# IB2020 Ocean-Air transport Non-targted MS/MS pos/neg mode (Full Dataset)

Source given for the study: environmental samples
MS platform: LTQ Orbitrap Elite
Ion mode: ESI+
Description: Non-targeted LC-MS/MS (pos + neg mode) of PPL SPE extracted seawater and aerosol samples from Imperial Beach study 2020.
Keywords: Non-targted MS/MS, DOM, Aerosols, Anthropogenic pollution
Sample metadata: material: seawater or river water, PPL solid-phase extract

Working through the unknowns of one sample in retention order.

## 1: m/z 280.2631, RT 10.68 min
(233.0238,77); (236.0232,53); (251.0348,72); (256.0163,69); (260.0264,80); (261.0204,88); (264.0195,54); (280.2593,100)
Ion formula C18H34NO+; adduct and structure open. This scan alone may not settle the call.

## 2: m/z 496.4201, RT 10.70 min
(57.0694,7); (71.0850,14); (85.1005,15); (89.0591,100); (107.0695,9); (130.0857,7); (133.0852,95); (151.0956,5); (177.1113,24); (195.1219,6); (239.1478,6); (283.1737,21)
Ion C26H58NO7+, likely [M+NH4]+ of C26H54O7; structure open. (p = 0.88).
Ranked candidates for C26H54O7 [M+NH4]+: 3,6,9,12,15,18-Hexaoxadotriacontan-1-ol, CCCCCCCCCCCCCCOCCOCCOCCOCCOCCOCCO, p=30%; CCCCCCCCCCCCC(C)OCCOCCOCCOCCOCCOCCO (in silico), p=7%; something else, p=63%

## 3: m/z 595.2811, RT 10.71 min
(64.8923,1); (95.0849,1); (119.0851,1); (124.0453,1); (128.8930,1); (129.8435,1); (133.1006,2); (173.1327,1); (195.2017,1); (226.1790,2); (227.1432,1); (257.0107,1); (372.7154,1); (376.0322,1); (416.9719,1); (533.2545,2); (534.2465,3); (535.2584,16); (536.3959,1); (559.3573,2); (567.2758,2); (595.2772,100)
Mass differences fit C2H4O2 to 535.2584. Low-mass fragments fit 133.1006 C10H13+, 119.0851 C9H11+, 95.0849 C7H11+.
